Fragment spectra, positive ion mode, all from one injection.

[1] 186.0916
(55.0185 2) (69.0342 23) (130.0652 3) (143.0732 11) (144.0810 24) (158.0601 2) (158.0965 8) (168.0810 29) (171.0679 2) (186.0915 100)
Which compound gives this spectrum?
Likely formula C12H11NO ([M+H]+, ion C12H12NO+). Estimated probability 0.86. tR 186 s.
Fragment ions: 55.0185 = C3H3O+ (C9H9N lost); 69.0342 = C4H5O+ (C8H7N lost); 130.0652 = C9H8N+ (C3H4O lost); 143.0732 = C10H9N+•; 144.0810 = C10H10N+ (C2H2O lost); 158.0601 = C10H8NO+ (C2H4 lost); 158.0965 = C11H12N+ (CO lost); 168.0810 = C12H10N+ (H2O lost); 186.0915 = C12H12NO+ (precursor)
Ranked candidates for C12H11NO [M+H]+: 0.05 N-(2-ethynylphenyl)but-2-enamide, C#Cc1ccccc1NC(=O)C=CC; 0.05 1-(1H-indol-3-yl)but-2-en-1-one, CC=CC(=O)c1c[nH]c2ccccc12; 0.90 not listed

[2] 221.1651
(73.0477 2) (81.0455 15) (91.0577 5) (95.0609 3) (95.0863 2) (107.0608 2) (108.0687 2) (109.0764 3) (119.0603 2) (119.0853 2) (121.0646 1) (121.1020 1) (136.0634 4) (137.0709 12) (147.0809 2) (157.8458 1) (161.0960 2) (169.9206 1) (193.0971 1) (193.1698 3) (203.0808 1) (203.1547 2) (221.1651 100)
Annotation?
Likely formula C13H20N2O ([M+H]+, ion C13H21N2O+). Estimated probability 0.81. tR 187 s.
Fragment ions: 81.0455 = C4H5N2+ (C9H16O lost); 95.0609 = C5H7N2+ (C8H14O lost); 95.0863 = C7H11+ (C6H10N2O lost); 107.0608 = C6H7N2+ (C7H14O lost); 108.0687 = C6H8N2+•; 109.0764 = C6H9N2+ (C7H12O lost); 119.0603 = C7H7N2+ (C6H14O lost); 119.0853 = C9H11+ (C4H10N2O lost); 121.0646 = C8H9O+ (C5H12N2 lost); 121.1020 = C9H13+ (C4H8N2O lost); 136.0634 = C7H8N2O+•; 137.0709 = C7H9N2O+ (C6H12 lost); 147.0809 = C10H11O+ (C3H10N2 lost); 161.0960 = C11H13O+ (C2H8N2 lost); 193.1698 = C12H21N2+ (CO lost); 203.1547 = C13H19N2+ (H2O lost); 221.1651 = C13H21N2O+ (precursor)
Ranked candidates for C13H20N2O [M+H]+: 0.10 1-pyridazin-4-ylnonan-1-one, CCCCCCCCC(=O)c1ccnnc1; 0.90 not listed

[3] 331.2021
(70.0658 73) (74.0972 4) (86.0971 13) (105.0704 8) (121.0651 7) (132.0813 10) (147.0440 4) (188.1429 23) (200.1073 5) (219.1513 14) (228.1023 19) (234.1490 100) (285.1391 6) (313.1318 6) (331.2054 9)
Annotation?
Low-mass fragments fit 132.0813 C9H10N+, 121.0651 C8H9O+, 105.0704 C8H9+. tR 187 s.

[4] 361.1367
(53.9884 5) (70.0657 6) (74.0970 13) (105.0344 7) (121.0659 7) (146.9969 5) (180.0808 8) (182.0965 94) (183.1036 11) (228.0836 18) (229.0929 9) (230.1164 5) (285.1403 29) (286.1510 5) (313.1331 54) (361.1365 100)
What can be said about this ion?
Best ion formula, uncertain: C22H21N2OS+. Estimated probability 0.83. tR 187 s.
Fragment ions: 70.0657 = C4H8N+; 74.0970 = C4H12N+; 105.0344 = C7H5O+; 121.0659 = C8H9O+; 180.0808 = C13H10N+ (C9H11NOS lost); 182.0965 = C13H12N+ (C9H9NOS lost); 229.0929 = C14H15NS+•; 313.1331 = C21H17N2O+ (CH4S lost); 361.1365 = C22H21N2OS+ (precursor)

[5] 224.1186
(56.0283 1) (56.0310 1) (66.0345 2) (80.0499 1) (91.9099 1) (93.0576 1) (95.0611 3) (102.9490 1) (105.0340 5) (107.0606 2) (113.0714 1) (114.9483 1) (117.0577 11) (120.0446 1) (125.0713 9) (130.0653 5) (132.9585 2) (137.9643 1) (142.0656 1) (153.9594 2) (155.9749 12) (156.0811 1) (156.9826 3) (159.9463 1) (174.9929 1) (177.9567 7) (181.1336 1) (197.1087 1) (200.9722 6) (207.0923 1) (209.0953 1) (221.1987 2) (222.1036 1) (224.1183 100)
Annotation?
Ion formula C14H14N3+; adduct and structure open. tR 188 s.

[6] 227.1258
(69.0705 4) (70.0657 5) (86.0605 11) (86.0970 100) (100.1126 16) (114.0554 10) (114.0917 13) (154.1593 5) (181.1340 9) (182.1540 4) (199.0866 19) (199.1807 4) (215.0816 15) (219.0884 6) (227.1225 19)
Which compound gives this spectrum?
Low-mass fragments fit 86.0970 C5H12N+. tR 191 s.

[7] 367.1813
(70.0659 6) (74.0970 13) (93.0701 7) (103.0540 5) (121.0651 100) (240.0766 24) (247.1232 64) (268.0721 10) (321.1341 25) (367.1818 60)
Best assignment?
Formula candidates: C25H23N2O+ (60% of fragment height). Low-mass fragments fit 121.0651 C8H9O+, 93.0701 C7H9+, 74.0970 C4H12N+. tR 191 s.

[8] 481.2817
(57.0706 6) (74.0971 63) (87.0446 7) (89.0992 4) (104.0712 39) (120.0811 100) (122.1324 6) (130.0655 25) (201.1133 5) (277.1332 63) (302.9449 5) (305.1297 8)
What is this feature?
Best ion formula, uncertain: C27H37N4O4+. Estimated probability 0.66. tR 192 s.
Fragment ions: 57.0706 = C4H9+; 74.0971 = C4H12N+; 87.0446 = C4H7O2+; 104.0712 = C4H10NO2+; 120.0811 = C8H10N+; 130.0655 = C9H8N+; 277.1332 = C18H17N2O+; 305.1297 = C19H17N2O2+ (C8H20N2O2 lost)

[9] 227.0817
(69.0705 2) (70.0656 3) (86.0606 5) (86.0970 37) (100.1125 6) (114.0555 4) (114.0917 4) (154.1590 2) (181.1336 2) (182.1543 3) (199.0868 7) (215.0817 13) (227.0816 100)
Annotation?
Best ion formula, uncertain: C13H11N2O2+. tR 192 s.

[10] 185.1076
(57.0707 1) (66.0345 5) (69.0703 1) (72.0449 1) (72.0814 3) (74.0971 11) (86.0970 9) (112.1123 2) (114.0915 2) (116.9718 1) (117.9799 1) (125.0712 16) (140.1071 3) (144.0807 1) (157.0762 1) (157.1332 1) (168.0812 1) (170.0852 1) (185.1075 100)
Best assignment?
Likely formula C12H12N2 ([M+H]+, ion C12H13N2+). tR 193 s.

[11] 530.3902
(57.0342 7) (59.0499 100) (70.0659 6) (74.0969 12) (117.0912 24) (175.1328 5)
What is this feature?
Best ion formula, uncertain: C25H56NO10+. Estimated probability 0.52. tR 193 s.
Fragment ions: 57.0342 = C3H5O+; 59.0499 = C3H7O+; 117.0912 = C6H13O2+; 175.1328 = C9H19O3+
Ranked candidates for C25H52O10 [M+NH4]+: 0.08 CC(O)COC(C)COC(C)COC(C)COC(C)COC(C)COC(C)COC(C)COCO (in silico); 0.04 COCC(O)COC(C)COC(C)COC(C)COC(C)COC(C)COC(C)COC(C)CO; 0.88 not listed

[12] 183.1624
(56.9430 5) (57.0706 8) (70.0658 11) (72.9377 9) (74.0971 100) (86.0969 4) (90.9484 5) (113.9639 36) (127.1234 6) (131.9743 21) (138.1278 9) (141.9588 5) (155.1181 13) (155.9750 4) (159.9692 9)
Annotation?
Low-mass fragments fit 138.1278 C9H16N+, 127.1234 C7H15N2+. tR 193 s.

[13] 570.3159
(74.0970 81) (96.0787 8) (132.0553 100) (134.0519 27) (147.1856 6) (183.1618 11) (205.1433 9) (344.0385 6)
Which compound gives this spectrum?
Formula candidates: C27H50NNaO8P+ (73% of fragment height). Low-mass fragments fit 74.0970 C4H12N+. tR 194 s.

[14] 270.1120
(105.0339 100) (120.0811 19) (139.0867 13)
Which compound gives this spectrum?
[M+H]+ of C16H15NO3, probably N-Benzoyl-l-phenylalanine, O=C(NC(Cc1ccccc1)C(=O)O)c1ccccc1. Estimated probability 0.87. tR 195 s.
Fragment ions: 105.0339 = C7H5O+ benzoyl; 120.0811 = C8H10N+ phenylalanine immonium
Ranked candidates for C16H15NO3 [M+H]+: 0.87 N-Benzoyl-l-phenylalanine, O=C(NC(Cc1ccccc1)C(=O)O)c1ccccc1; 0.13 not listed

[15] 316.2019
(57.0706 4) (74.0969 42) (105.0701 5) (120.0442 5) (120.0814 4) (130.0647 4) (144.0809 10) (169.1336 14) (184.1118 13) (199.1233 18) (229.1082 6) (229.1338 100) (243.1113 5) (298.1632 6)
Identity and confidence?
Formula candidates: C18H26N3O2+ (57% of fragment height). The first would be C18H25N3O2 as [M+H]+. Assuming C18H26N3O2+: fragments: 229.1338 C14H17N2O+, 199.1233 C13H15N2+, 184.1118 C13H14N+, 169.1336 C9H17N2O+, 144.0809 C10H10N+, 130.0647 C9H8N+, 120.0814 C8H10N+, 120.0442 C7H6NO+, 105.0701 C8H9+, 74.0969 C4H12N+, 57.0706 C4H9+. tR 196 s.

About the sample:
Source: Bacillus subtilis
Treatment: sulfadimethoxine
Project: ChemProp2-Xenobiotic Metabolism
